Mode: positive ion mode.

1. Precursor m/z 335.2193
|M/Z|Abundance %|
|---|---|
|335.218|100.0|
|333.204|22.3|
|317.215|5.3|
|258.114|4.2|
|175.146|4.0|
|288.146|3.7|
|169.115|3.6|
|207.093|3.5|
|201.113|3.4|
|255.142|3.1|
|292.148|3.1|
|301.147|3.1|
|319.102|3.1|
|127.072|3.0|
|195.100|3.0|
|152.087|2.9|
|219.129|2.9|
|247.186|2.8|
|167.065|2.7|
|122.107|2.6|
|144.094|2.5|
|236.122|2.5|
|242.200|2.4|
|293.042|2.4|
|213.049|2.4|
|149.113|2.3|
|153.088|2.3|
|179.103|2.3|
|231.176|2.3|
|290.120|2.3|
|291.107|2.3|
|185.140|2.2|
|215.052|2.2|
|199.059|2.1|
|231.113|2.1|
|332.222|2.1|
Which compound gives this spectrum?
Tentative composition C18H32NaO4+. A better scan would help confirm this. Elutes at 4.5 min.

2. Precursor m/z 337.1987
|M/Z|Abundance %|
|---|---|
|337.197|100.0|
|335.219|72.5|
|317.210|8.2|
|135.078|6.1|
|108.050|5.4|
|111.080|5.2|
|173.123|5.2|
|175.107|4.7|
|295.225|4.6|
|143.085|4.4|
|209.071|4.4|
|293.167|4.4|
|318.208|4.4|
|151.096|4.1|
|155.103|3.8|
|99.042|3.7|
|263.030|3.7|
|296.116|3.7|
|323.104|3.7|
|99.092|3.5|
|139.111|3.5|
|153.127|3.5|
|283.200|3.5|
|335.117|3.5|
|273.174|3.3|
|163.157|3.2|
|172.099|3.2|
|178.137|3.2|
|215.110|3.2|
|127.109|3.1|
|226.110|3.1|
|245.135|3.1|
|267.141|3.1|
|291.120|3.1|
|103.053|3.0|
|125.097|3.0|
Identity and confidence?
Low-mass fragments fit 143.085 C11H11+, 111.080 C7H11O+. No formula scored well. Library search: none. Elutes at 4.5 min.

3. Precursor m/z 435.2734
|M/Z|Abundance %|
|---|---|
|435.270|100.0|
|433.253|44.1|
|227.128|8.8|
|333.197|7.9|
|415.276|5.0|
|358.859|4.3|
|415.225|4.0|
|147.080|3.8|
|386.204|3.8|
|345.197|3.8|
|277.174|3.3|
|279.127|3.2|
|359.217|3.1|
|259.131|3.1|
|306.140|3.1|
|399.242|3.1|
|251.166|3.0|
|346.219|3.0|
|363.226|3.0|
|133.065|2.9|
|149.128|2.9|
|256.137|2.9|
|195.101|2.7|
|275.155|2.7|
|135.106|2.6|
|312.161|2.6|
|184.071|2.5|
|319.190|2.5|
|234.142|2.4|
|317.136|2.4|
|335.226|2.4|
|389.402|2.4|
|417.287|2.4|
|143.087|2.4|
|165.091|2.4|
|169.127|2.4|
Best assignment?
Tentative composition C23H40NaO6+. A better scan would help confirm this. Elutes at 4.4 min.

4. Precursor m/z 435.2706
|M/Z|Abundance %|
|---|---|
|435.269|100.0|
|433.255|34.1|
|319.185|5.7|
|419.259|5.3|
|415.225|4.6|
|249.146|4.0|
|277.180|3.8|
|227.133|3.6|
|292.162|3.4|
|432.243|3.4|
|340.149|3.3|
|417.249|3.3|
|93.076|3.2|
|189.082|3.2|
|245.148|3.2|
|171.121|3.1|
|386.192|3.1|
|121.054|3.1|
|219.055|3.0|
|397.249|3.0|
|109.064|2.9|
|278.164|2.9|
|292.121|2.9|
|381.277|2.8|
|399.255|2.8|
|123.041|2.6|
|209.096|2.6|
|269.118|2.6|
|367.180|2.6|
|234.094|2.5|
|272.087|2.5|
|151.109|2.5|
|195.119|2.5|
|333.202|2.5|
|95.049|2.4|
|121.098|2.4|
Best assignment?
Tentative composition C23H40NaO6+. A better scan would help confirm this. Elutes at 4.4 min.

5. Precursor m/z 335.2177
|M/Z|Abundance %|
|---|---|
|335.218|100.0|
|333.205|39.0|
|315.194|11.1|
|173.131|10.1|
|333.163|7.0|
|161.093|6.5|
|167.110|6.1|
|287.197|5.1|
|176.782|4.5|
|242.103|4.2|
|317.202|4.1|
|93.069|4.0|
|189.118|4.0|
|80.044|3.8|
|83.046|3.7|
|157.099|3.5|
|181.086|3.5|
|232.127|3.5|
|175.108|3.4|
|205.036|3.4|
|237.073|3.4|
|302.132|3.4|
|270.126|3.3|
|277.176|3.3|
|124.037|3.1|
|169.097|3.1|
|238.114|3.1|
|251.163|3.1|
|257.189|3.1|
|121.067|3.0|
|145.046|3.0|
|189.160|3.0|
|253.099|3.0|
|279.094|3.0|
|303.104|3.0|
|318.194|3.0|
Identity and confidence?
Tentative composition C18H32NaO4+. A better scan would help confirm this. Elutes at 4.5 min.

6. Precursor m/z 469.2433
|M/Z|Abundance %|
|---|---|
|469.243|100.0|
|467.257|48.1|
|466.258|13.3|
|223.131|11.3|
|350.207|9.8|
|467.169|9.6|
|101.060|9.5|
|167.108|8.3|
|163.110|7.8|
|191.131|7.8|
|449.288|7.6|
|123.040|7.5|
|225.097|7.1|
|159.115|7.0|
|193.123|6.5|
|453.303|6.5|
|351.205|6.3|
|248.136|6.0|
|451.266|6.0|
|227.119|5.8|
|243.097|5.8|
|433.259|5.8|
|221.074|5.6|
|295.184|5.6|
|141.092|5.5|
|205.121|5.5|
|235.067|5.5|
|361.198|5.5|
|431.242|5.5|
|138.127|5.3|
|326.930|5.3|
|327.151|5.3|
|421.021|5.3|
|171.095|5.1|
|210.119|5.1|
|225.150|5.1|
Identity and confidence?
Low-mass fragments fit 138.127 C9H16N+, 101.060 C5H9O2+. No formula scored well. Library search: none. Elutes at 4.3 min.

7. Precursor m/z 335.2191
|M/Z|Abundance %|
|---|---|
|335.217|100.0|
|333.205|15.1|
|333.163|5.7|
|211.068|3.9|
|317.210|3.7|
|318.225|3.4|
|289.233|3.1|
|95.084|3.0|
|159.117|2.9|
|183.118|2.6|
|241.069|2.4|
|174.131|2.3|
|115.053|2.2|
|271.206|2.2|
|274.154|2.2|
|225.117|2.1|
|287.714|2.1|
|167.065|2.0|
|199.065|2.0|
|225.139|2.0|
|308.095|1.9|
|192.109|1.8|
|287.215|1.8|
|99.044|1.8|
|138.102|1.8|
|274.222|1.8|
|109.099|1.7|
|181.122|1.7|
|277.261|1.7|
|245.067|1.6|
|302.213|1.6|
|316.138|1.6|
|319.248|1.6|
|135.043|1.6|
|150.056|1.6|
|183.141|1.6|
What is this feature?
Tentative composition C18H32NaO4+. Elutes at 4.5 min.

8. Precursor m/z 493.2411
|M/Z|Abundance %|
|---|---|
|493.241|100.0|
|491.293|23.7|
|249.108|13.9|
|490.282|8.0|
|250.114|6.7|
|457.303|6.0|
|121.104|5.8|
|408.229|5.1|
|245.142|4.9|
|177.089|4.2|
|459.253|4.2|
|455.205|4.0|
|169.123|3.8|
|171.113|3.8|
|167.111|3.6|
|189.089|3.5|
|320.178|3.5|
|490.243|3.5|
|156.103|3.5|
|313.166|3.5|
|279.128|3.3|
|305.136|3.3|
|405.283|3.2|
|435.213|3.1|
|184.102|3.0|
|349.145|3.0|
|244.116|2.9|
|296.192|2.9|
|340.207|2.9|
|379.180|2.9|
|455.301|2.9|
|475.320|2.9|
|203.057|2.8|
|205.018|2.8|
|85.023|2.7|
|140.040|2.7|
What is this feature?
Tentative composition C24H38NaO9+. This ion alone may not settle the call. Elutes at 4.5 min.

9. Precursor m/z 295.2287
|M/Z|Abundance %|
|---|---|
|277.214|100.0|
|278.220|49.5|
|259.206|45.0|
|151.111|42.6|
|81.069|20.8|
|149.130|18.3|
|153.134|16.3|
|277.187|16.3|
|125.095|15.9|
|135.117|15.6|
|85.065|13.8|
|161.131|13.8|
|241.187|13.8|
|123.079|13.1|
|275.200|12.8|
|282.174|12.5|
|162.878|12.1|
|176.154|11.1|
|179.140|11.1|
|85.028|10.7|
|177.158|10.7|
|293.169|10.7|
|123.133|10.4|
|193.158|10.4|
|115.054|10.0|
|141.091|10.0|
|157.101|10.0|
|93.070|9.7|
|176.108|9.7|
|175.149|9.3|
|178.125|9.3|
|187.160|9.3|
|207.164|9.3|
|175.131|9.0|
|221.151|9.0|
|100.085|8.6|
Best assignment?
Losses from the precursor: 2 H2O to 259.206. Low-mass fragments fit 93.070 C7H9+, 85.028 C4H5O2+, 81.069 C6H9+. No formula scored well. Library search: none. Elutes at 4.5 min.

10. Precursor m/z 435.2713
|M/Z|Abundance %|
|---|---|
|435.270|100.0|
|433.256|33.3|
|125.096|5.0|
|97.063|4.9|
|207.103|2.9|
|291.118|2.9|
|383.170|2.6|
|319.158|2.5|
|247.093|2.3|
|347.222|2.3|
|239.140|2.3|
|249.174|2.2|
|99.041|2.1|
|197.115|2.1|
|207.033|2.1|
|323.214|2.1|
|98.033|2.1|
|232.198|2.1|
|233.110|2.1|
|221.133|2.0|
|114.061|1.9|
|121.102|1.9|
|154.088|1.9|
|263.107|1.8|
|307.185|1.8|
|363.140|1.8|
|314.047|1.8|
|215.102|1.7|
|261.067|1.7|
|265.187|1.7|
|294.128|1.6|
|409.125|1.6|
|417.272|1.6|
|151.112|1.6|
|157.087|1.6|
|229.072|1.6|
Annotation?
Tentative composition C23H40NaO6+. Elutes at 4.3 min.

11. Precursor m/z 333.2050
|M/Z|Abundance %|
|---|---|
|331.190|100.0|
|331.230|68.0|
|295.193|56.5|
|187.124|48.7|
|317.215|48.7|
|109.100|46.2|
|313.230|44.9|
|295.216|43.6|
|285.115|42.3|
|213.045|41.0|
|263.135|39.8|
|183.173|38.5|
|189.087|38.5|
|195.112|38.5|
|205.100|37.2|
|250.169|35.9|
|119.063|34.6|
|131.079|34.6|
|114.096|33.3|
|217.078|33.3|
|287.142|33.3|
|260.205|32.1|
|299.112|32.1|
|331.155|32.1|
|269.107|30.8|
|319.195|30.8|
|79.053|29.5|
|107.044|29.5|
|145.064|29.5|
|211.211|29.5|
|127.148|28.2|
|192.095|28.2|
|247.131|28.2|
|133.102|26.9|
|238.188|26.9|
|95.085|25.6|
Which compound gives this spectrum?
Low-mass fragments fit 127.148 C9H19+, 109.100 C8H13+, 95.085 C7H11+. No formula scored well. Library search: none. Elutes at 4.4 min.

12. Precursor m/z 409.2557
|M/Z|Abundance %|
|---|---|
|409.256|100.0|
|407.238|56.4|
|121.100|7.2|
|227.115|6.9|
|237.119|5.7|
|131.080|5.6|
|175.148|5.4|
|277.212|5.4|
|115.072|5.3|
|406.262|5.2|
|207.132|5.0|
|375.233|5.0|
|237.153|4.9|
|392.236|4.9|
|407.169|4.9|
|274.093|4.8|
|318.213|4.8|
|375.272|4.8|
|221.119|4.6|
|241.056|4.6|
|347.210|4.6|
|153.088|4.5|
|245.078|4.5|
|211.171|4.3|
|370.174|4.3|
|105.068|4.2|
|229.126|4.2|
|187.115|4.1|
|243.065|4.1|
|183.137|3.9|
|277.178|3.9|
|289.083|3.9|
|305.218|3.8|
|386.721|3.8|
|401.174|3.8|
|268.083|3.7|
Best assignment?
Low-mass fragments fit 121.100 C9H13+. No formula scored well. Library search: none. Elutes at 4.6 min.

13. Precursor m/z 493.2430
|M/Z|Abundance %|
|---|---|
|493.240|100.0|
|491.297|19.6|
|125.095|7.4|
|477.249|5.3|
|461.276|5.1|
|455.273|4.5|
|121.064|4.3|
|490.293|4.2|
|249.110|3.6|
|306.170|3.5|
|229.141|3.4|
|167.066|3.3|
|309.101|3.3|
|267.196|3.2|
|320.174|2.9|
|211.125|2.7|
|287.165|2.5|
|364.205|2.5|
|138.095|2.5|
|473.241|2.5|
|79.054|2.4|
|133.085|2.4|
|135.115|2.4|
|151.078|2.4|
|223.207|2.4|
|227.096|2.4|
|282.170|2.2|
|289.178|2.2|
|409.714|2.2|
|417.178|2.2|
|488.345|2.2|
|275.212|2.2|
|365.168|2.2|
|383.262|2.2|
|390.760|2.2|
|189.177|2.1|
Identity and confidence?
Low-mass fragments fit 133.085 C6H13O3+, 79.054 C6H7+. No formula scored well. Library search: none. Elutes at 4.6 min.

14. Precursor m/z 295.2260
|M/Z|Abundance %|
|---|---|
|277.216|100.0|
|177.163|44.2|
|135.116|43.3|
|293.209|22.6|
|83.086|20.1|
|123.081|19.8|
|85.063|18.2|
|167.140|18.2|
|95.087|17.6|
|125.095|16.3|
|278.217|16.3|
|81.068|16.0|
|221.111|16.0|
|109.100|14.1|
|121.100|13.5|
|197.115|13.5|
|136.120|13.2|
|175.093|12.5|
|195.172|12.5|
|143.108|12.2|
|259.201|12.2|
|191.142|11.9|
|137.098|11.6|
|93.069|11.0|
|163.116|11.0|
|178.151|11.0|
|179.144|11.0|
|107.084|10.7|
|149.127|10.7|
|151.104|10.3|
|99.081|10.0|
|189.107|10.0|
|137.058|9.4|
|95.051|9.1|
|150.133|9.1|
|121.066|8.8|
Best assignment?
Ion formula C18H31O3+; adduct and structure open. Elutes at 4.5 min.

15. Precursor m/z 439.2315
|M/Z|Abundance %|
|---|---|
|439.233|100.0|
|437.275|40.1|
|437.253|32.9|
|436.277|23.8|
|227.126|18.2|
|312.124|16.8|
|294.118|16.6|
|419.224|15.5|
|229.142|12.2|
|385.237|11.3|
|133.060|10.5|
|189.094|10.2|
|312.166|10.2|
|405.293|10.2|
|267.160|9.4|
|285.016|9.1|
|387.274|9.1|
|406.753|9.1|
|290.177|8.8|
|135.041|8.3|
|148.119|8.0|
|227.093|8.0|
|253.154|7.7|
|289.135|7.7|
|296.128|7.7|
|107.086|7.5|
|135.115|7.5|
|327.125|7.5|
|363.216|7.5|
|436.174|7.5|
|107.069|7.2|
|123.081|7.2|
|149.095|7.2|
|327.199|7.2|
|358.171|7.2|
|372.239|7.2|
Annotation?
Losses from the precursor: HF to 419.224. Low-mass fragments fit 107.069 C4H11O3+. No formula scored well. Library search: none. Elutes at 4.4 min.

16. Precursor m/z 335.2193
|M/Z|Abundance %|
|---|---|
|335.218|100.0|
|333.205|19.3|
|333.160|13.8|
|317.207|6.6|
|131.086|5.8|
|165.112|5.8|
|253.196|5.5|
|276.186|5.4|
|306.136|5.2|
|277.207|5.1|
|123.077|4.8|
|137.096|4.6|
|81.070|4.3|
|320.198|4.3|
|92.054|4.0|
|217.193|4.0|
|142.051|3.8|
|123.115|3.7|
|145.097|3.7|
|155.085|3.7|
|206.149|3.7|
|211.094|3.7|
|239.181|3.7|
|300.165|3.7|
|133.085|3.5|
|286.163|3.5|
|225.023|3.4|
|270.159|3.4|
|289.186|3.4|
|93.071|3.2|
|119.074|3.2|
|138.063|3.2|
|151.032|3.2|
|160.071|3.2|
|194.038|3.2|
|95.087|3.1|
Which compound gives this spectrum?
Tentative composition C18H32NaO4+. Elutes at 4.5 min.
